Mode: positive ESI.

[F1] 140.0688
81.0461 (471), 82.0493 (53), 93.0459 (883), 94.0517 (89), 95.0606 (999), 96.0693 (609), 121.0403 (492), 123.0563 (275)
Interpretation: Low-mass fragments fit 95.0606 C5H7N2+. Eluted at 18 s.

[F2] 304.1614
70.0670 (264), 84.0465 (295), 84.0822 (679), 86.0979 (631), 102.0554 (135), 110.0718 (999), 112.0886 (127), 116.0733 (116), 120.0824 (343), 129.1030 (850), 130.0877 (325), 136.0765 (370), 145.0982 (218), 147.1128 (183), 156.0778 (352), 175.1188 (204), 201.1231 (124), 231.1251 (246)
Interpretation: Precursor loses C5H7NO3 to 175.1188. Low-mass fragments fit 147.1128 C6H15N2O2+, 129.1030 C6H13N2O+, 110.0718 C5H8N3+, 102.0554 C4H8NO2+. Commonly read as 110.0718 (histidine immonium), though other structures fit. Eluted at 207 s.

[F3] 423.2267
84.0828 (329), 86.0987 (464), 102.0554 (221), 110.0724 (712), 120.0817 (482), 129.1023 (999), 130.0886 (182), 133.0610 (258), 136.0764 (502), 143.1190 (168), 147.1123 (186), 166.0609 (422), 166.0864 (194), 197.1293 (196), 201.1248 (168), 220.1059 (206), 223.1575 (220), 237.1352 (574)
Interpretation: Low-mass fragments fit 143.1190 C7H15N2O+, 136.0764 C8H10NO+, 120.0817 C8H10N+, 102.0554 C4H8NO2+. Commonly read as 136.0764 (tyrosine immonium), 120.0817 (phenylalanine immonium), though other structures fit. Eluted at 216 s.

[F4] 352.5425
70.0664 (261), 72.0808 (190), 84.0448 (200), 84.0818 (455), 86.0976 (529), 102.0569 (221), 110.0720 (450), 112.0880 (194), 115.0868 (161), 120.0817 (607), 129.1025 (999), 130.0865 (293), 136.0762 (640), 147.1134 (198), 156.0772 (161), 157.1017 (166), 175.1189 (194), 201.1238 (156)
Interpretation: Low-mass fragments fit 147.1134 C6H15N2O2+, 136.0762 C8H10NO+, 120.0817 C8H10N+, 115.0868 C5H11N2O+, 86.0976 C5H12N+, 84.0818 C5H10N+, 84.0448 C4H6NO+, 72.0808 C4H10N+. Commonly read as 136.0762 (tyrosine immonium), 120.0817 (phenylalanine immonium), 86.0976 (leucine or isoleucine immonium), though other structures fit. Eluted at 215 s.

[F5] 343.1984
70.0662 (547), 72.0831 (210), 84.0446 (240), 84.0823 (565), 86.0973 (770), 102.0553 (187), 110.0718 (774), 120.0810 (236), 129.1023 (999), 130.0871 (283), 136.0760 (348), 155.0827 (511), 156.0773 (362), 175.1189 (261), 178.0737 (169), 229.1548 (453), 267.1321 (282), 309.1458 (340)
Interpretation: Tentative composition C15H27N4O5+. Another ion of the same compound would help confirm this. Confidence 0.59. Eluted at 210 s.
Peaks:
70.0662 = C4H8N+
84.0446 = C4H6NO+
86.0973 = C5H12N+
102.0553 = C4H8NO2+
110.0718 = C5H8N3+
120.0810 = C8H10N+
129.1023 = C6H13N2O+
130.0871 = C6H12NO2+
136.0760 = C8H10NO+
155.0827 = C7H11N2O2+
156.0773 = C6H10N3O2+
175.1189 = C6H15N4O2+
178.0737 = C9H10N2O2+•
229.1548 = C11H21N2O3+

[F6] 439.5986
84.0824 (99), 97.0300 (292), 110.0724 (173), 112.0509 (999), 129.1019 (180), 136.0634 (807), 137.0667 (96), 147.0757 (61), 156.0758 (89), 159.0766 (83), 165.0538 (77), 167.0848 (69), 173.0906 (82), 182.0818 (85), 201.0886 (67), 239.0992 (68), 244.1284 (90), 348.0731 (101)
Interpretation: Low-mass fragments fit 159.0766 C6H11N2O3+, 112.0509 C4H6N3O+. Eluted at 190 s.

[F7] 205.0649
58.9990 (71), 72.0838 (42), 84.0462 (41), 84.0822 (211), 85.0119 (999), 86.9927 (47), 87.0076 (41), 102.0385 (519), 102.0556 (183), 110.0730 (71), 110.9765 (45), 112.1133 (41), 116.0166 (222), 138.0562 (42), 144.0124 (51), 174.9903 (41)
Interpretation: Ion C7H13N2O3S+, likely [M+H]+ of C7H12N2O3S; structure open. Class: Carboxylic acids and derivatives. A better scan would help confirm this. Confidence 0.72. Eluted at 33 s.
Peaks:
85.0119 = C4H5S+
87.0076 = C3H3O3+
102.0385 = C4H8NS+
102.0556 = C4H8NO2+
116.0166 = C4H6NOS+
138.0562 = C7H8NO2+
144.0124 = C5H6NO2S+
Possible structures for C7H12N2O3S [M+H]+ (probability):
2-[(2-methyl-1,3-thiazolidine-4-carbonyl)amino]acetic acid, CC1NC(C(=O)NCC(=O)O)CS1: 0.22
C=CSCC(N)C(=O)NCC(=O)O (in silico): 0.04
none of these: 0.74

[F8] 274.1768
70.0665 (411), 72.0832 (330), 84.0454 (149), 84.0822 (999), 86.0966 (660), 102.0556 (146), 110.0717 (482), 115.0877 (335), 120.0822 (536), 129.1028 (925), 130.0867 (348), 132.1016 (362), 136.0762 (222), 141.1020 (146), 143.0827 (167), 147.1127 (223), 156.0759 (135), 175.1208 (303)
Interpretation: Ion C12H24N3O4+, likely [M+H]+ of C12H23N3O4; structure open. Confidence 0.97. Eluted at 197 s.
Peaks:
84.0454 = C4H6NO+
86.0966 = C5H12N+
102.0556 = C4H8NO2+
110.0717 = C5H8N3+
115.0877 = C5H11N2O+
120.0822 = C8H10N+
129.1028 = C6H13N2O+
130.0867 = C6H12NO2+
132.1016 = C6H14NO2+
136.0762 = C8H10NO+
141.1020 = C7H13N2O+
143.0827 = C6H11N2O2+
147.1127 = C6H15N2O2+

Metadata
Organism or sample type: Rattus norvegicus
Mass spectrometer: impact
Sample metadata: material: cecal content; method: C18 reversed-phase UHPLC, positive mode, Bruker maXis Impact
Repository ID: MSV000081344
